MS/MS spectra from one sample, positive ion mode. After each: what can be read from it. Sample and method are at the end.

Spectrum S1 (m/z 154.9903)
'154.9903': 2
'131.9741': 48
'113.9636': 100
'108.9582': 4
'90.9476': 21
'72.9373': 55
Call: Likely inorganic or metal-containing ion. Estimated probability 0.80. Retention time: 4.2 min.

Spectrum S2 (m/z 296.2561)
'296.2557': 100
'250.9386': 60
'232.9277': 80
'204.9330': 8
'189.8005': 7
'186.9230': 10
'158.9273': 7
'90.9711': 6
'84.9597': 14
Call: Likely inorganic or metal-containing ion. Estimated probability 0.80. Retention time: 4.3 min.

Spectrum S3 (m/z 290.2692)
'290.2689': 100 <C16H36NO3+ precursor>
'257.0764': 7
'256.0871': 5
'242.2475': 44 <C15H32NO+ (loss of CH4O2)>
'182.9871': 5
'180.8441': 6
'171.0275': 5
'152.0327': 7
'122.0809': 9 <C4H12NO3+>
'88.0757': 11 <C4H10NO+>
'74.0603': 10 <C3H8NO+>
'73.9134': 5
'58.0653': 6 <C3H8N+>
'56.0499': 7 <C3H6N+>
Call: Tentatively N,N-bis(2-hydroxyethyl)dodecan-1-amine oxide, CCCCCCCCCCCC[N+]([O-])(CCO)CCO or a related isomer (C16H35NO3, [M+H]+). Likely class: Organonitrogen compounds. Estimated probability 0.63. Retention time: 4.3 min.
Structure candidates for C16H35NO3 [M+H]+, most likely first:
  N,N-bis(2-hydroxyethyl)dodecan-1-amine oxide, CCCCCCCCCCCC[N+]([O-])(CCO)CCO, p=0.63
  something else, p=0.37

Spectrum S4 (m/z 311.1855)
'311.1844': 5 <C17H27O5+ precursor>
'293.1747': 6 <C17H25O4+ (loss of H2O)>
'255.1228': 10 <C13H19O5+ (loss of C4H8)>
'237.1342': 5
'237.1117': 71 <C13H17O4+ (loss of C4H10O)>
'209.1170': 100 <C12H17O3+>
'181.0489': 4 <C9H9O4+>
'153.0546': 10 <C8H9O3+>
'110.0180': 3
'86.9679': 3
'57.0704': 12 <C4H9+>
Call: C17H27O5+; most likely C17H26O5 as [M+H]+. No structure assigned. Estimated probability 0.83. Retention time: 4.4 min.

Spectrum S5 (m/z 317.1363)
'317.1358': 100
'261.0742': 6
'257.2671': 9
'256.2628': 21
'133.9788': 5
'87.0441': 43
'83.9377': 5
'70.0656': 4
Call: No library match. Formula: undetermined. Neutral losses: C4H8 to 261.0742. Retention time: 4.4 min.

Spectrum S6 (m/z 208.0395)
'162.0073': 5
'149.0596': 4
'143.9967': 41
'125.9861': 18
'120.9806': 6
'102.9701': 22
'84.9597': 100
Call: Reads as calcium adduct ion (CaC7H10N3O2+). Estimated probability 0.80. Retention time: 4.5 min.

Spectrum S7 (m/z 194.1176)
'194.1174': 100 <C11H16NO2+ precursor>
'135.0440': 54 <C8H7O2+ (loss of C3H9N)>
'129.9793': 3
'111.9684': 5
'107.0488': 2
'105.0052': 1
'83.9747': 2
'58.0656': 16 <C3H8N+>
Call: [M]+ of C11H16NO2; best candidate, uncertain: (4-carboxyphenyl)methyl-trimethylazanium, C[N+](C)(C)Cc1ccc(C(=O)O)cc1. Estimated probability 0.58. Retention time: 4.5 min.
Structure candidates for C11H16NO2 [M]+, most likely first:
  (4-carboxyphenyl)methyl-trimethylazanium, C[N+](C)(C)Cc1ccc(C(=O)O)cc1, p=0.58
  (3-carboxyphenyl)methyl-trimethylazanium, C[N+](C)(C)Cc1cccc(C(=O)O)c1, p=0.06
  something else, p=0.36

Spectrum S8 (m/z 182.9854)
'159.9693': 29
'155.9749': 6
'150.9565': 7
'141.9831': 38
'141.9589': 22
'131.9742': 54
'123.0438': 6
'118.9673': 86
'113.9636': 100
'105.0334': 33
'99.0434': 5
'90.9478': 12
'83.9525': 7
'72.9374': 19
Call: Likely inorganic or metal-containing ion. Estimated probability 0.80. Retention time: 4.6 min.

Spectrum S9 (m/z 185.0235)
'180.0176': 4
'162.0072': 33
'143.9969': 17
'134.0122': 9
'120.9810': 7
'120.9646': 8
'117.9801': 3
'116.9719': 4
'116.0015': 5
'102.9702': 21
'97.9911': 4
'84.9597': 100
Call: Reads as calcium adduct ion (CaC5H9N2O3+). Estimated probability 0.93. Retention time: 4.6 min.

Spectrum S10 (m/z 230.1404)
'230.1400': 100 <C12H16N5+ precursor>
'189.1136': 5 <C10H13N4+ (loss of C2H3N)>
'148.0867': 8 <C8H10N3+ (loss of C4H6N2)>
'124.0869': 7 <C6H10N3+>
'84.0910': 4
'66.9365': 4
'58.0656': 12 <C3H8N+>
Call: Tentative composition C12H16N5+. Estimated probability 0.56. Retention time: 4.7 min.

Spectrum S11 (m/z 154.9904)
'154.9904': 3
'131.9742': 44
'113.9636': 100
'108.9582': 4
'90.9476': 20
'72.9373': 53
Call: Likely inorganic or metal-containing ion. Estimated probability 0.80. Retention time: 4.8 min.

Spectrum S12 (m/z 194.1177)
'194.1173': 100 <C11H16NO2+ precursor>
'171.0385': 1
'135.0438': 53 <C8H7O2+ (loss of C3H9N)>
'129.9788': 7
'111.9683': 14
'107.0491': 2
'92.9019': 1
'70.9419': 3
'58.0655': 17 <C3H8N+>
Call: [M]+ of C11H16NO2; best candidate, uncertain: (4-carboxyphenyl)methyl-trimethylazanium, C[N+](C)(C)Cc1ccc(C(=O)O)cc1. Estimated probability 0.58. Retention time: 5.0 min.
Structure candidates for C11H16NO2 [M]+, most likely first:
  (4-carboxyphenyl)methyl-trimethylazanium, C[N+](C)(C)Cc1ccc(C(=O)O)cc1, p=0.58
  (3-carboxyphenyl)methyl-trimethylazanium, C[N+](C)(C)Cc1cccc(C(=O)O)c1, p=0.06
  something else, p=0.36

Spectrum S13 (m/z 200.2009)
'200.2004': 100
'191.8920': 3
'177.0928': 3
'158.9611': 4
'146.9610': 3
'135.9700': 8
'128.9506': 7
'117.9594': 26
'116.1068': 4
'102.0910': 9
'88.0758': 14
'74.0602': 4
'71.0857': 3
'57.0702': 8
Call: The ion is C12H26NO+. Retention time: 5.1 min.

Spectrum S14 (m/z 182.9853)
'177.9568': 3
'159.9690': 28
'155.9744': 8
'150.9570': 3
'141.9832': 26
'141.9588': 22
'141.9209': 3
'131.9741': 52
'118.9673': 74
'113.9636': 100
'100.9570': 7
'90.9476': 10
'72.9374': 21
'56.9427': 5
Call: Likely inorganic or metal-containing ion. Estimated probability 0.80. Retention time: 5.1 min.

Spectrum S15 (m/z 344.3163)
'344.3158': 100 <C20H42NO3+ precursor>
'329.2263': 3
'284.2942': 55 <C18H38NO+ (loss of C2H4O2)>
'258.2776': 3
'206.2635': 3
'149.0363': 3
'109.9036': 3
'102.0915': 6 <C5H12NO+>
'88.0756': 8 <C4H10NO+>
'87.0441': 73 <C4H7O2+>
'82.0850': 3
'57.0702': 3
Call: C20H42NO3+; most likely C20H41NO3 as [M+H]+. No structure assigned. Estimated probability 0.90. Retention time: 5.1 min.
Structure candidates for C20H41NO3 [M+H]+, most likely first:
  CCCCCCCCCCCCCCN(CCO)CCOC(C)=O (in silico), p=0.19
  something else, p=0.81

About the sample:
Acquired on: Q Exactive
Sample: treatment: Amoxicillin; drug class: beta-lactam; method: C18 reverse phase, positive ESI, Q Exactive; extract: methanol-water (1:1); material: drug tablet or capsule
Title: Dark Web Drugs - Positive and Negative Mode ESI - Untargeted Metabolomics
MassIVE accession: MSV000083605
